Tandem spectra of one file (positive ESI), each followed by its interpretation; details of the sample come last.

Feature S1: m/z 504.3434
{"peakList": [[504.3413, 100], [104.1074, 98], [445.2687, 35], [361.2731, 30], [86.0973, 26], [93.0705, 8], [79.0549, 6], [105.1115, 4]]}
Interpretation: Tentatively the lipid LPC O-16:0 (C24H52NO6P, [M+Na]+). Confidence 0.58. It comes off at 797 s.
Annotated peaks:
  m/z 79.0549 C6H7+
  m/z 86.0973 C5H12N+
  m/z 93.0705 C7H9+
  m/z 104.1074 C5H14NO+
  m/z 445.2687 C21H43NaO6P+ (loss of C3H9N)
  m/z 504.3413 C24H52NNaO6P+ precursor

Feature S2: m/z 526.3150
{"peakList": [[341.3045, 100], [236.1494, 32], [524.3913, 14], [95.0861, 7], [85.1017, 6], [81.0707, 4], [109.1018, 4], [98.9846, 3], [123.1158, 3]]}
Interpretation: Likely formula C24H48NO9P ([M+H]+, ion C24H49NO9P+). Confidence 0.76. It comes off at 798 s.
Annotated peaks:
  m/z 85.1017 C6H13+
  m/z 95.0861 C7H11+
  m/z 236.1494 C10H22NO5+
  m/z 341.3045 C21H41O3+ (loss of C3H8NO6P)

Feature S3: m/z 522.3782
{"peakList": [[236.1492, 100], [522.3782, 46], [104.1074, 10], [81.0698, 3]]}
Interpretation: Tentative composition C30H52NO6+. Confidence 0.77. It comes off at 798 s.
Annotated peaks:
  m/z 104.1074 C5H14NO+
  m/z 236.1492 C10H22NO5+
  m/z 522.3782 C30H52NO6+ precursor

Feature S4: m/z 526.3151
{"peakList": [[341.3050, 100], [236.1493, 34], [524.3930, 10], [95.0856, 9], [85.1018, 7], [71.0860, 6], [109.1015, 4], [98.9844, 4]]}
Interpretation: Likely formula C24H48NO9P ([M+H]+, ion C24H49NO9P+). Confidence 0.76. It comes off at 799 s.
Annotated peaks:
  m/z 71.0860 C5H11+
  m/z 85.1018 C6H13+
  m/z 95.0856 C7H11+
  m/z 236.1493 C10H22NO5+
  m/z 341.3050 C21H41O3+ (loss of C3H8NO6P)

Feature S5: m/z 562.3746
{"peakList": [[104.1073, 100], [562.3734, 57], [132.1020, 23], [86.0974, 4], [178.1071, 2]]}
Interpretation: [M+H]+ of C32H51NO7; a weak lead is LDGCC 22:6, CCC=CCC=CCC=CCC=CCC=CCC=CCCC(=O)OCC(O)COC(OCC[N+](C)(C)C)C(=O)[O-] or something close to it. Confidence 0.67. It comes off at 801 s.
Annotated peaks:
  m/z 104.1073 C5H14NO+
  m/z 132.1020 C6H14NO2+
  m/z 562.3734 C32H52NO7+ precursor
Ranked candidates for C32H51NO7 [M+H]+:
  LDGCC 22:6, CCC=CCC=CCC=CCC=CCC=CCC=CCCC(=O)OCC(O)COC(OCC[N+](C)(C)C)C(=O)[O-], p=0.67
  CCC=CCC=CCC=CCC=CCC=CCC=CCCC(=O)OC(CO)COC(OCC[N+](C)(C)C)C(=O)[O-] (in silico), p=0.03
  other, p=0.30

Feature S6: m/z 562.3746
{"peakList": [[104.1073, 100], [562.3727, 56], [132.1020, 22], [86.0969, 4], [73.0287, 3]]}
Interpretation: [M+H]+ of C32H51NO7; a weak lead is LDGCC 22:6, CCC=CCC=CCC=CCC=CCC=CCC=CCCC(=O)OCC(O)COC(OCC[N+](C)(C)C)C(=O)[O-] or something close to it. Confidence 0.67. It comes off at 803 s.
Annotated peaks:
  m/z 104.1073 C5H14NO+
  m/z 132.1020 C6H14NO2+
  m/z 562.3727 C32H52NO7+ precursor
Ranked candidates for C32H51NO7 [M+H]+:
  LDGCC 22:6, CCC=CCC=CCC=CCC=CCC=CCC=CCCC(=O)OCC(O)COC(OCC[N+](C)(C)C)C(=O)[O-], p=0.67
  CCC=CCC=CCC=CCC=CCC=CCC=CCCC(=O)OC(CO)COC(OCC[N+](C)(C)C)C(=O)[O-] (in silico), p=0.03
  other, p=0.30

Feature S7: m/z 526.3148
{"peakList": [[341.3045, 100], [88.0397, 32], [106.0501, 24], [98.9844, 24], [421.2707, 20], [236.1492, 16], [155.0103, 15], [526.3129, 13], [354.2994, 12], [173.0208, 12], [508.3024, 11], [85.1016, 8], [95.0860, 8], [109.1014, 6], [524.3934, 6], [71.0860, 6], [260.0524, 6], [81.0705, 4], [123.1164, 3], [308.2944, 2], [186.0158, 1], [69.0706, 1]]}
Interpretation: Tentatively the lipid LPS 18:0 (C24H48NO9P, [M+H]+). Confidence 0.67. It comes off at 807 s.
Annotated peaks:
  m/z 71.0860 C5H11+
  m/z 81.0705 C6H9+
  m/z 85.1016 C6H13+
  m/z 88.0397 C3H6NO2+
  m/z 95.0860 C7H11+
  m/z 98.9844 H4O4P+
  m/z 106.0501 C3H8NO3+
  m/z 109.1014 C8H13+
  m/z 155.0103 C3H8O5P+
  m/z 173.0208 C3H10O6P+
  m/z 236.1492 C10H22NO5+
  m/z 260.0524 C6H15NO8P+
  m/z 341.3045 C21H41O3+ (loss of C3H8NO6P)
  m/z 354.2994 C21H40NO3+ (loss of C3H9O6P)
  m/z 421.2707 C21H42O6P+ (loss of C3H7NO3)
  m/z 508.3024 C24H47NO8P+ (loss of H2O)
  m/z 526.3129 C24H49NO9P+ precursor

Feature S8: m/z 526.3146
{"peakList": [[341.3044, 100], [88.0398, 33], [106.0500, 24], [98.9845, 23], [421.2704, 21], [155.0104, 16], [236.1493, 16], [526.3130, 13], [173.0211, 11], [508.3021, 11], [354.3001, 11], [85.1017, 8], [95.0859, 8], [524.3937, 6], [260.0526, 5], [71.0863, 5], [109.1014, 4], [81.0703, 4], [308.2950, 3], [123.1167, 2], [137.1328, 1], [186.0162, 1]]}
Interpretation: Tentatively the lipid LPS 18:0 (C24H48NO9P, [M+H]+). Confidence 0.67. It comes off at 809 s.
Annotated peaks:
  m/z 71.0863 C5H11+
  m/z 85.1017 C6H13+
  m/z 88.0398 C3H6NO2+
  m/z 95.0859 C7H11+
  m/z 98.9845 H4O4P+
  m/z 106.0500 C3H8NO3+
  m/z 109.1014 C8H13+
  m/z 155.0104 C3H8O5P+
  m/z 173.0211 C3H10O6P+
  m/z 236.1493 C10H22NO5+
  m/z 260.0526 C6H15NO8P+
  m/z 341.3044 C21H41O3+ (loss of C3H8NO6P)
  m/z 354.3001 C21H40NO3+ (loss of C3H9O6P)
  m/z 421.2704 C21H42O6P+ (loss of C3H7NO3)
  m/z 508.3021 C24H47NO8P+ (loss of H2O)
  m/z 526.3130 C24H49NO9P+ precursor

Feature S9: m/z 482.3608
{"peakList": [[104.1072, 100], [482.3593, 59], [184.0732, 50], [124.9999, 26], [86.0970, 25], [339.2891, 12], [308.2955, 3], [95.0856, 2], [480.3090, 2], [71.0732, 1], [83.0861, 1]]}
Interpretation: Probably LPC O-16:0, C24H52NO6P, as [M+H]+. Confidence 0.74. It comes off at 813 s.
Annotated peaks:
  m/z 86.0970 C5H12N+
  m/z 104.1072 C5H14NO+
  m/z 124.9999 C2H6O4P+
  m/z 339.2891 C21H39O3+ (loss of C3H14NO3P)
  m/z 482.3593 C24H53NO6P+ precursor

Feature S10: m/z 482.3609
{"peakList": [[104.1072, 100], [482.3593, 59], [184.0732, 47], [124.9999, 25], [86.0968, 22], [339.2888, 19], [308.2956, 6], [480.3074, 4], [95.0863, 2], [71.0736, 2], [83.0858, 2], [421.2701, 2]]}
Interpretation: Probably LPC O-16:0, C24H52NO6P, as [M+H]+. Confidence 0.73. It comes off at 815 s.
Annotated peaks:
  m/z 86.0968 C5H12N+
  m/z 104.1072 C5H14NO+
  m/z 124.9999 C2H6O4P+
  m/z 339.2888 C21H39O3+ (loss of C3H14NO3P)
  m/z 482.3593 C24H53NO6P+ precursor

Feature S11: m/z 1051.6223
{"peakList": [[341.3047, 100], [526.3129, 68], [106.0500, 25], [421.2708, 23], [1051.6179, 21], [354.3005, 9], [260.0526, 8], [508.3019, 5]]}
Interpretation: Tentatively the lipid LPS 18:0 (C24H48NO9P, [2M+H]+). Another ion of the same compound would help confirm this. Confidence 0.56. It comes off at 815 s.
Annotated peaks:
  m/z 106.0500 C3H8NO3+
  m/z 260.0526 C6H15NO8P+
  m/z 341.3047 C21H41O3+
  m/z 354.3005 C21H40NO3+
  m/z 1051.6179 C48H97N2O18P2+ precursor

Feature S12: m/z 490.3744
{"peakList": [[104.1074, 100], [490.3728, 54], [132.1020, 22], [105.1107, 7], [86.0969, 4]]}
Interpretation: [M+H]+ of C26H51NO7; probably LDGCC 16:0, CCCCCCCCCCCCCCCC(=O)OCC(O)COC(OCC[N+](C)(C)C)C(=O)[O-] or a near isomer. Confidence 0.84. It comes off at 820 s.
Annotated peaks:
  m/z 86.0969 C5H12N+
  m/z 104.1074 C5H14NO+
  m/z 132.1020 C6H14NO2+
  m/z 490.3728 C26H52NO7+ precursor
Ranked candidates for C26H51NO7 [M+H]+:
  LDGCC 16:0, CCCCCCCCCCCCCCCC(=O)OCC(O)COC(OCC[N+](C)(C)C)C(=O)[O-], p=0.84
  other, p=0.16

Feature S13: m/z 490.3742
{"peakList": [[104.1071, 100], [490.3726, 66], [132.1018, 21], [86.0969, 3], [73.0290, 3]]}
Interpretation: [M+H]+ of C26H51NO7; probably LDGCC 16:0, CCCCCCCCCCCCCCCC(=O)OCC(O)COC(OCC[N+](C)(C)C)C(=O)[O-] or a near isomer. Confidence 0.84. It comes off at 823 s.
Annotated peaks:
  m/z 104.1071 C5H14NO+
  m/z 132.1018 C6H14NO2+
  m/z 490.3726 C26H52NO7+ precursor
Ranked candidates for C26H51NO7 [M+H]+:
  LDGCC 16:0, CCCCCCCCCCCCCCCC(=O)OCC(O)COC(OCC[N+](C)(C)C)C(=O)[O-], p=0.84
  other, p=0.16

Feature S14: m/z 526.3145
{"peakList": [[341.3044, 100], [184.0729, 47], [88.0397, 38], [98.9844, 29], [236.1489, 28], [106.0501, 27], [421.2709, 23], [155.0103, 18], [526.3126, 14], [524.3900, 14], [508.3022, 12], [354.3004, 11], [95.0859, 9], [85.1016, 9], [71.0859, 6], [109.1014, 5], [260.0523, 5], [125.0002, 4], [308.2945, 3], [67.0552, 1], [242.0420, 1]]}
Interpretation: Tentatively the lipid LPS 18:0 (C24H48NO9P, [M+H]+). Confidence 0.59. It comes off at 824 s.
Annotated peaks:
  m/z 71.0859 C5H11+
  m/z 85.1016 C6H13+
  m/z 88.0397 C3H6NO2+
  m/z 95.0859 C7H11+
  m/z 98.9844 H4O4P+
  m/z 106.0501 C3H8NO3+
  m/z 109.1014 C8H13+
  m/z 125.0002 C2H6O4P+
  m/z 155.0103 C3H8O5P+
  m/z 236.1489 C10H22NO5+
  m/z 260.0523 C6H15NO8P+
  m/z 341.3044 C21H41O3+ (loss of C3H8NO6P)
  m/z 354.3004 C21H40NO3+ (loss of C3H9O6P)
  m/z 421.2709 C21H42O6P+ (loss of C3H7NO3)
  m/z 508.3022 C24H47NO8P+ (loss of H2O)
  m/z 526.3126 C24H49NO9P+ precursor

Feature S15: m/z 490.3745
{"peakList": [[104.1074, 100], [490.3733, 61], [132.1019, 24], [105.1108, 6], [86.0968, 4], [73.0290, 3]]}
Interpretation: [M+H]+ of C26H51NO7; probably LDGCC 16:0, CCCCCCCCCCCCCCCC(=O)OCC(O)COC(OCC[N+](C)(C)C)C(=O)[O-] or a near isomer. Confidence 0.84. It comes off at 835 s.
Annotated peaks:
  m/z 86.0968 C5H12N+
  m/z 104.1074 C5H14NO+
  m/z 132.1019 C6H14NO2+
  m/z 490.3733 C26H52NO7+ precursor
Ranked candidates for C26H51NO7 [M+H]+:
  LDGCC 16:0, CCCCCCCCCCCCCCCC(=O)OCC(O)COC(OCC[N+](C)(C)C)C(=O)[O-], p=0.84
  other, p=0.16

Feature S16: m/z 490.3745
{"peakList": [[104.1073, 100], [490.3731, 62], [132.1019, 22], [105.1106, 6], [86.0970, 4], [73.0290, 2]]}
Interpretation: [M+H]+ of C26H51NO7; probably LDGCC 16:0, CCCCCCCCCCCCCCCC(=O)OCC(O)COC(OCC[N+](C)(C)C)C(=O)[O-] or a near isomer. Confidence 0.84. It comes off at 836 s.
Annotated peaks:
  m/z 86.0970 C5H12N+
  m/z 104.1073 C5H14NO+
  m/z 132.1019 C6H14NO2+
  m/z 490.3731 C26H52NO7+ precursor
Ranked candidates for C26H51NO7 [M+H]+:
  LDGCC 16:0, CCCCCCCCCCCCCCCC(=O)OCC(O)COC(OCC[N+](C)(C)C)C(=O)[O-], p=0.84
  other, p=0.16

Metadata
Organism or sample type: Orbicella faveolata
Instrument: impact II
Preparation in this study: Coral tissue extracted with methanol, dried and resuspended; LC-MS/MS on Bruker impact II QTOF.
Setting: Sand
Treatment: amoxicillin
Health: SCTLD present
Material: coral tissue extract
Time: Summer
Data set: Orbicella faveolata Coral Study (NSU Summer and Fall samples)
